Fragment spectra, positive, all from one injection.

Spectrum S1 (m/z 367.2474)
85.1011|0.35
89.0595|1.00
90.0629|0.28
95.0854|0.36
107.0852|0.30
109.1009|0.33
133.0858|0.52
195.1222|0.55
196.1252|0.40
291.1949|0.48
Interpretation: Best ion formula, uncertain: C21H35O5+. (p = 0.87). RT 10.6 min.
Fragment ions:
85.1011 C6H13+
95.0854 C7H11+
107.0852 C8H11+
109.1009 C8H13+
195.1222 C8H19O5+ (loss of C13H16)
291.1949 C18H27O3+ (loss of C3H8O2)

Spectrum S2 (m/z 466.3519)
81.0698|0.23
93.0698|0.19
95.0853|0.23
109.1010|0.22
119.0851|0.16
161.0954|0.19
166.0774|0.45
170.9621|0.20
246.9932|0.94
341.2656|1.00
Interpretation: Best ion formula, uncertain: C27H48NO5+. (p = 0.61). RT 10.7 min.
Fragment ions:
81.0698 C6H9+
93.0698 C7H9+
95.0853 C7H11+
109.1010 C8H13+
119.0851 C9H11+
161.0954 C11H13O+
166.0774 C13H10+•

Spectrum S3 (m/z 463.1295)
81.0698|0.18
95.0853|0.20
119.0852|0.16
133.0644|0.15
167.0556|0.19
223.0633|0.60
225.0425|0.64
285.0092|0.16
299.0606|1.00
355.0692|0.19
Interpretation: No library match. No formula scored well. Low-mass fragments fit 119.0852 C9H11+, 95.0853 C7H11+, 81.0698 C6H9+. RT 10.9 min.

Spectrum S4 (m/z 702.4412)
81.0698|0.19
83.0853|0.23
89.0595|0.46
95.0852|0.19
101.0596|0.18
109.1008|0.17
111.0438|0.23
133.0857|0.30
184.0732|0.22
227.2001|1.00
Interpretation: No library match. Tentative formulas, best first: C36H64NO12+ (score 0.68, explains 92%). If right, neutral C36H60O12, [M+NH4]+. Assuming C36H64NO12+: main product ions: 227.2001 C14H27O2+, 111.0438 C6H7O2+, 109.1008 C8H13+, 101.0596 C5H9O2+, 95.0852 C7H11+, 89.0595 C4H9O2+, 83.0853 C6H11+, 81.0698 C6H9+. RT 11.0 min.

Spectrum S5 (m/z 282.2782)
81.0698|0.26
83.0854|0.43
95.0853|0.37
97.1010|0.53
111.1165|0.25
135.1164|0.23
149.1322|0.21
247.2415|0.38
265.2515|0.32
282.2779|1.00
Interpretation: A weak lead: FA 18:1 amide, C18H35NO, [M+H]+. (p = 0.52). RT 11.2 min.
Fragment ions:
81.0698 C6H9+
83.0854 C6H11+ (loss of C12H25NO)
95.0853 C7H11+ (loss of C11H25NO)
97.1010 C7H13+ (loss of C11H23NO)
111.1165 C8H15+ (loss of C10H21NO)
135.1164 C10H15+ (loss of C8H21NO)
149.1322 C11H17+ (loss of C7H19NO)
247.2415 C18H31+ (loss of H2O + NH3)
265.2515 C18H33O+ (loss of NH3)
282.2779 C18H36NO+ (precursor)

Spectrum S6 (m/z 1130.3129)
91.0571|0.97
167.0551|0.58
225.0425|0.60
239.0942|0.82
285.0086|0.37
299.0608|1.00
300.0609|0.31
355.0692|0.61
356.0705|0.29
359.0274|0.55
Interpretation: Likely siloxane background ion. (p = 0.95). RT 11.2 min.

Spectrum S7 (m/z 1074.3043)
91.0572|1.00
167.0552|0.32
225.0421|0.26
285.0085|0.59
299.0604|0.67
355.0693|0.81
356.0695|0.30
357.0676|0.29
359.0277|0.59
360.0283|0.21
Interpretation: Likely siloxane background ion. (p = 0.95). RT 11.4 min.

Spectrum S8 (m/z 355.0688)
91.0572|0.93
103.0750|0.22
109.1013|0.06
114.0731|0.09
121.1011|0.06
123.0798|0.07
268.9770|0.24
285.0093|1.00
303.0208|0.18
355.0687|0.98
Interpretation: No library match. No formula scored well. Low-mass fragments fit 109.1013 C8H13+, 103.0750 C5H11O2+. RT 11.5 min.

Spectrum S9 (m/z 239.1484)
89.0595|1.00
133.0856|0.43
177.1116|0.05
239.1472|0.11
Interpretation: [M+H]+ of C10H22O6; probably pentaethylene glycol, OCCOCCOCCOCCOCCO or a near isomer. Class: Organooxygen compounds. (p = 0.84). RT 11.7 min.
Possible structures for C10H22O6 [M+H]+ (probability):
pentaethylene glycol, OCCOCCOCCOCCOCCO 45%
something else 55%
Fragment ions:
89.0595 C4H9O2+ (loss of C6H14O4)
177.1116 C8H17O4+ (loss of C2H6O2)
239.1472 C10H23O6+ (precursor)

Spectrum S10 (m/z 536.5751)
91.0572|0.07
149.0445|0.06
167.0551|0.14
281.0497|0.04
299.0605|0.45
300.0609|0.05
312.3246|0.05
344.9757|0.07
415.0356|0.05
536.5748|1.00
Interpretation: Likely siloxane background ion. (p = 0.95). RT 12.0 min.

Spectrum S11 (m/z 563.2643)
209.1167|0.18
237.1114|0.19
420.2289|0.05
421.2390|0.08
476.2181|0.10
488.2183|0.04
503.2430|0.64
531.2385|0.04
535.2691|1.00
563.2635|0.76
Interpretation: Best ion formula, uncertain: C34H35N4O4+. Class: Tetrapyrroles and derivatives. (p = 0.82). RT 12.0 min.
Possible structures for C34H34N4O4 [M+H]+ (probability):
C=CC1=C(C)c2cc3[nH]c(cc4nc(cc5[nH]c(cc1n2)c(C)c5CCC(=O)O)C(CCOC=O)=C4C)c(C)c3C=C 20%
something else 80%
Fragment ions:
209.1167 C12H17O3+
237.1114 C13H17O4+
476.2181 C30H28N4O2+•
503.2430 C32H31N4O2+ (loss of C2H4O2)
535.2691 C33H35N4O3+ (loss of CO)
563.2635 C34H35N4O4+ (precursor)

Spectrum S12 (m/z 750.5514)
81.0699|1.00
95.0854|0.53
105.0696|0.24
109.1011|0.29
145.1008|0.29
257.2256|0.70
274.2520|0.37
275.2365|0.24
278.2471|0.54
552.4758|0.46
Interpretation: A weak lead: HexCer 37:5;O3, C43H75NO9, [M+H]+. (p = 0.78). RT 12.2 min.
Fragment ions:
81.0699 C6H9+
95.0854 C7H11+
105.0696 C8H9+
109.1011 C8H13+
257.2256 C19H29+
274.2520 C19H32N+
275.2365 C19H31O+
278.2471 C18H32NO+
552.4758 C37H62NO2+ (loss of C6H14O7)

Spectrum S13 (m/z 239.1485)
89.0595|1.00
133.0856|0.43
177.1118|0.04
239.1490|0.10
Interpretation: [M+H]+ of C10H22O6; probably pentaethylene glycol, OCCOCCOCCOCCOCCO or a near isomer. Class: Organooxygen compounds. (p = 0.81). RT 12.4 min.
Possible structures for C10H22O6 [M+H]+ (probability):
pentaethylene glycol, OCCOCCOCCOCCOCCO 45%
something else 55%
Fragment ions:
89.0595 C4H9O2+ (loss of C6H14O4)
177.1118 C8H17O4+ (loss of C2H6O2)
239.1490 C10H23O6+ (precursor)

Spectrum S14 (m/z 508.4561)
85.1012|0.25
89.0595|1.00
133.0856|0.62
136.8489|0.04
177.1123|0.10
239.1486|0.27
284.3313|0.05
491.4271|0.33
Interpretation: [M+NH4]+ of C28H58O6; a weak lead is 2-[2-[2-[2-(2-octadecoxyethoxy)ethoxy]ethoxy]ethoxy]ethanol, CCCCCCCCCCCCCCCCCCOCCOCCOCCOCCOCCO or something close to it. Class: Organooxygen compounds. (p = 0.59). RT 12.6 min.
Possible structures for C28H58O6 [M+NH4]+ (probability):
2-[2-[2-[2-(2-octadecoxyethoxy)ethoxy]ethoxy]ethoxy]ethanol, CCCCCCCCCCCCCCCCCCOCCOCCOCCOCCOCCO 59%
something else 41%
Fragment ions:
85.1012 C6H13+
239.1486 C10H23O6+
284.3313 C19H42N+

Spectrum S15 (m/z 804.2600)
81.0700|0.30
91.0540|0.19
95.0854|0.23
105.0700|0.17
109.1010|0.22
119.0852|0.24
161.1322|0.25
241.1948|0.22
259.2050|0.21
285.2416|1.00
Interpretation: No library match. No formula scored well. Low-mass fragments fit 161.1322 C12H17+, 119.0852 C9H11+, 109.1010 C8H13+, 105.0700 C8H9+, 95.0854 C7H11+, 91.0540 C7H7+, 81.0700 C6H9+. Often a marker: 91.0540 (benzyl or tropylium); isomers are possible. RT 12.6 min.

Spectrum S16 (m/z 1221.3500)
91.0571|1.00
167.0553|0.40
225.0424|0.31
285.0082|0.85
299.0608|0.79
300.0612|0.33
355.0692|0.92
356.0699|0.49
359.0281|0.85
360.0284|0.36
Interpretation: Likely siloxane background ion. (p = 0.95). RT 12.9 min.

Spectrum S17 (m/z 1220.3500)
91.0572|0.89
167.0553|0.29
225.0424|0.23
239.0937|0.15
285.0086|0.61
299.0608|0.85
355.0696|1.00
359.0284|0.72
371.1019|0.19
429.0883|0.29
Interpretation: Likely siloxane background ion. (p = 0.95). RT 13.0 min.

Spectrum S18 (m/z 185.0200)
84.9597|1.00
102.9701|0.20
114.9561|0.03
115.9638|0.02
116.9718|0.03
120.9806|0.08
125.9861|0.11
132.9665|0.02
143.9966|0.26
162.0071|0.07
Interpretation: Likely inorganic or metal-containing ion. (p = 0.80). RT 14.0 min.
